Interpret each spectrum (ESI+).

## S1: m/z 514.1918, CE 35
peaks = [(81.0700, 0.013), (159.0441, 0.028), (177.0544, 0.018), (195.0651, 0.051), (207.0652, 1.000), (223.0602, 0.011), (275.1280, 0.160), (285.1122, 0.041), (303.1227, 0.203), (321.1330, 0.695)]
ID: Tentatively mycophenolic acid acyl glucuronide, COc1c(C)c2c(c(O)c1CC=C(C)CCC(=O)OC1OC(C(=O)O)C(O)C(O)C1O)C(=O)OC2 or a related isomer (C23H28O12, [M+NH4]+). Class: Organooxygen compounds. (p = 0.70). Elutes at 9.9 min.
Possible structures for C23H28O12 [M+NH4]+ (probability): mycophenolic acid acyl glucuronide, COc1c(C)c2c(c(O)c1CC=C(C)CCC(=O)OC1OC(C(=O)O)C(O)C(O)C1O)C(=O)OC2 (70%) | mycophenolic acid glucuronide, COc1c(C)c2c(c(OC3OC(C(=O)O)C(O)C(O)C3O)c1CC=C(C)CCC(=O)O)C(=O)OC2 (14%) | not listed (16%)
Peak assignments: 321.1330 C17H21O6+ | 303.1227 C17H19O5+ | 285.1122 C17H17O4+ | 275.1280 C16H19O4+ | 207.0652 C11H11O4+ | 195.0651 C10H11O4+

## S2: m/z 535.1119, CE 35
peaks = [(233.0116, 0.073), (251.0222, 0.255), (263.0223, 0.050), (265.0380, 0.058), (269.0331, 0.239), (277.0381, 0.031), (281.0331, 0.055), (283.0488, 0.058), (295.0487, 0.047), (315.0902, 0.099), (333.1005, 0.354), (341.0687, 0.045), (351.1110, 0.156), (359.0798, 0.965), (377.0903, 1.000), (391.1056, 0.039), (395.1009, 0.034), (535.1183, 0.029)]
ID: Losses from the precursor: C6H8O6 to 359.0798. Tentative formulas, best first: C21H27O14S+ 0.13. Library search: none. Elutes at 9.8 min.

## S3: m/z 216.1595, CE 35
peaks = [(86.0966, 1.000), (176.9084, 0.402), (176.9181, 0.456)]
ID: Ion C11H22NO3+, likely [M+H]+ of C11H21NO3; structure open. (p = 0.77). Elutes at 9.9 min.
Possible structures for C11H21NO3 [M+H]+ (probability): Ethyl 3-(N-butylacetamido)propionate, CCCCN(CCC(=O)OCC)C(C)=O (32%) | not listed (68%)
Peak assignments: 86.0966 C5H12N+

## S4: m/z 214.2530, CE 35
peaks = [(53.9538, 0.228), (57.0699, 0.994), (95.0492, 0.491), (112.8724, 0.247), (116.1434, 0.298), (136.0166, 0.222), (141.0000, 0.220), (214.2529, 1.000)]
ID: The ion is C14H32N+. Elutes at 9.9 min.

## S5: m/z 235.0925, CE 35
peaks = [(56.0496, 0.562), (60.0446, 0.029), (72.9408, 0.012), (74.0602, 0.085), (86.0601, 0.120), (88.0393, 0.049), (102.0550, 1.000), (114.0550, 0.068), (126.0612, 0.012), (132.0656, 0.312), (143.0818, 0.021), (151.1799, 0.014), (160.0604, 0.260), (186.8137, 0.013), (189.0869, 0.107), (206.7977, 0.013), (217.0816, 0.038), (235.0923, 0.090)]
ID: Likely Ethylenediaminetriacetic acid, O=C(O)CNCCN(CC(=O)O)CC(=O)O (C8H14N2O6, [M+H]+). Class: Carboxylic acids and derivatives. (p = 0.71). Elutes at 9.9 min.
Possible structures for C8H14N2O6 [M+H]+ (probability): Ethylenediaminetriacetic acid, O=C(O)CNCCN(CC(=O)O)CC(=O)O (71%) | not listed (29%)
Peak assignments: 235.0923 C8H15N2O6+ (precursor) | 189.0869 C7H13N2O4+ | 160.0604 C6H10NO4+ from *CCN(CC(=O)O)CC(=O)O | 132.0656 C5H10NO3+ | 114.0550 C5H8NO2+ | 102.0550 C4H8NO2+ from *CCNCC(=O)O | 88.0393 C3H6NO2+ | 86.0601 C4H8NO+ | 74.0602 C3H8NO+ | 56.0496 C3H6N+

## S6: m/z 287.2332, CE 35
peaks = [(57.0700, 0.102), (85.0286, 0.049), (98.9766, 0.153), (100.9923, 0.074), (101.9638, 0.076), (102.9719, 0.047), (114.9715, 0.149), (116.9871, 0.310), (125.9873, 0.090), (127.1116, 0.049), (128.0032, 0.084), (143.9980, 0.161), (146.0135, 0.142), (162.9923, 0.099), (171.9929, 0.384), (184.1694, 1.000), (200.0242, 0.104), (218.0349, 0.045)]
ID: [M+H]+ of C15H30N2O3; best candidate, uncertain: carboxymethyl-dimethyl-[3-(octanoylamino)propyl]azanium, CCCCCCCC(=O)NCCC[N+](C)(C)CC(=O)[O-]. Some main peaks are unassigned, so the spectrum may be mixed. Elutes at 9.7 min.

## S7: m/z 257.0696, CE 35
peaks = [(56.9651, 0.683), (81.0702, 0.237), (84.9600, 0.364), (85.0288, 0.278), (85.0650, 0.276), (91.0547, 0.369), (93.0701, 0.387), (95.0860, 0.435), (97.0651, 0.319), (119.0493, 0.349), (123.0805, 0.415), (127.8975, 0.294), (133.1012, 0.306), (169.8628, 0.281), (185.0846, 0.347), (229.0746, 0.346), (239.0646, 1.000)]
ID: Losses from the precursor: CO to 229.0746. Small ions: 123.0805 C8H11O+, 97.0651 C6H9O+, 95.0860 C7H11+, 93.0701 C7H9+, 91.0547 C7H7+, 85.0650 C5H9O+, 85.0288 C4H5O2+, 81.0702 C6H9+. Commonly read as 91.0547 (benzyl or tropylium), though other structures fit. No confident formula. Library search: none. The spectrum may be mixed. Elutes at 9.8 min.

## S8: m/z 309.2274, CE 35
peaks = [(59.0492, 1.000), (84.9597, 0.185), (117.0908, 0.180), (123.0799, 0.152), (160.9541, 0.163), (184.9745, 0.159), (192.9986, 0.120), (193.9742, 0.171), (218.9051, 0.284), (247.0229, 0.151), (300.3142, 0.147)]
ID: Likely PPG (5), CC(O)COC(C)COC(C)COC(C)COC(C)CO (C15H32O6, [M+H]+). Elutes at 9.8 min.

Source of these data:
Acquired on: Thermo Orbitrap ID-X tribrid
Run type: pooled QC
This injection: material: Blood (plasma); chromatography: Reversed phase; Thermo Accucore C18 (100 2.1mm, 2.6um)
Data set: Metabolomics of COVID patients
Accession: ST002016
